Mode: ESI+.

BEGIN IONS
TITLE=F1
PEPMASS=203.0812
51.0227 42 C4H3+
54.0337 44 C3H4N+
74.0598 26
77.0371 34
81.0454 23
82.0276 37
92.0495 32
103.0535 29
105.0710 28
113.0372 26
116.0579 27
116.9762 28
117.0710 33
130.0659 40
135.0551 51 C7H7N2O+ (C4H4O lost)
140.0524 42
142.0538 36
157.0772 40
175.0921 25
185.0707 999 C11H9N2O+ (H2O lost)
186.0741 128
203.0816 478 C11H11N2O2+ (precursor)
END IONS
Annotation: Tentatively Vasicinone, O=c1c2ccccc2nc2n1CCC2O (C11H10N2O2, [M+H]+). Class: Diazanaphthalenes. Estimated probability 0.64. It comes off at 717 s.
Possible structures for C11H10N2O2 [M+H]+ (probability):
Vasicinone, O=c1c2ccccc2nc2n1CCC2O, p=0.64
other, p=0.36

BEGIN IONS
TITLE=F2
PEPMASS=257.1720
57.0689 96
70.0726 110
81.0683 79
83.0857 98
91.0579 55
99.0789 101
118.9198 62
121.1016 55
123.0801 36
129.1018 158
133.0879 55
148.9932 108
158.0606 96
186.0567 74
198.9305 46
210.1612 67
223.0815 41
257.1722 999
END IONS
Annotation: No confident formula. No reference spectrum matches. It comes off at 721 s.

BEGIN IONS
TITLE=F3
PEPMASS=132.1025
57.0571 80
69.0682 296
86.0959 999 C5H12N+ (CH2O2 lost)
87.0996 93
88.0123 88
90.9909 75
104.0089 52
116.0611 104
END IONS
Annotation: Likely formula C6H13NO2 ([M+H]+, ion C6H14NO2+). A better scan would help confirm this. Estimated probability 0.83. It comes off at 720 s.
Possible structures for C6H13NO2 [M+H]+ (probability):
Leucine, CC(C)CC(N)C(=O)O, p=0.28
Norleucine, CCCCC(N)C(=O)O, p=0.07
Isoleucine, CCC(C)C(N)C(=O)O, p=0.06
other, p=0.59

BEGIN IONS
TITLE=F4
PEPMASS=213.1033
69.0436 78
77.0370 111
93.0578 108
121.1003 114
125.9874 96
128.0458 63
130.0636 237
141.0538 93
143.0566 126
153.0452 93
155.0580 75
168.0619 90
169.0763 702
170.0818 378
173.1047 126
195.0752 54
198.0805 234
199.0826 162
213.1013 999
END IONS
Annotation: The ion is C13H13N2O+. A better scan would help confirm this. It comes off at 718 s.

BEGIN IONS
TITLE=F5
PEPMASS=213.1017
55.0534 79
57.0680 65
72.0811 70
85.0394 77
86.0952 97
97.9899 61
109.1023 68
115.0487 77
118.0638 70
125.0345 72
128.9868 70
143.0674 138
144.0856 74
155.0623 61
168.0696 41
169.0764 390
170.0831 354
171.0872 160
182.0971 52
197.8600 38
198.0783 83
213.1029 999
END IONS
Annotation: Tentatively Harmine, COc1ccc2c(c1)[nH]c1c(C)nccc12 or a related isomer (C13H12N2O, [M+H]+). It comes off at 720 s.

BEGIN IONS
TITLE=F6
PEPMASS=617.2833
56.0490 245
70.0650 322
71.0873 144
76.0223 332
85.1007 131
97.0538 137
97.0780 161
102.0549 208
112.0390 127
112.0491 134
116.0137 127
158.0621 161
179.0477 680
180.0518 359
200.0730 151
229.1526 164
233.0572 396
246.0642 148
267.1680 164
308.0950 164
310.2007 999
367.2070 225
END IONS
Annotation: Fragments with one fitting formula: 112.0390 C5H6NO2+, 102.0549 C4H8NO2+, 85.1007 C6H13+, 70.0650 C4H8N+, 56.0490 C3H6N+. Possible markers: 70.0650 (proline immonium). No confident formula. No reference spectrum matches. It comes off at 717 s.

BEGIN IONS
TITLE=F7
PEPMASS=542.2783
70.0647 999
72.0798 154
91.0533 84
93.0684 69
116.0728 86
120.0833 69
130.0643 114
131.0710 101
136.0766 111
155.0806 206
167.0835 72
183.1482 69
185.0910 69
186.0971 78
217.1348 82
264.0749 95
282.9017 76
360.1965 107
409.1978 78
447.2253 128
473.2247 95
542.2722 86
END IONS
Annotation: Fragments with one fitting formula: 131.0710 C6H11O3+, 70.0647 C4H8N+. Possible markers: 70.0647 (proline immonium). No confident formula. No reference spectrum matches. It comes off at 720 s.

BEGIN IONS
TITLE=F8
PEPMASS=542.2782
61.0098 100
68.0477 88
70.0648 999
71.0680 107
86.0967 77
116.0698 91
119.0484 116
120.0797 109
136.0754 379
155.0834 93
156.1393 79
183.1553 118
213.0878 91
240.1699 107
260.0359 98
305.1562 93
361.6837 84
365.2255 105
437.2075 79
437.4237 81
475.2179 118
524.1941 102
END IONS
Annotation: Fragments with one fitting formula: 86.0967 C5H12N+, 70.0648 C4H8N+. Possible markers: 70.0648 (proline immonium). No confident formula. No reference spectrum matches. It comes off at 721 s.

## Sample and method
Sample origin: Pseudomonas aeruginosa
Mass spectrometer: timsTOF Pro
Time: grown to OD600 about 2
Extract: methanol
Method: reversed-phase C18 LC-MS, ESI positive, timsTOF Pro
Strain: isolate ESP046
Medium: LB medium
Material: bacterial cell pellet
Dataset: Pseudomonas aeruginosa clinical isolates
Tags: Pseudomonas aeruginosa
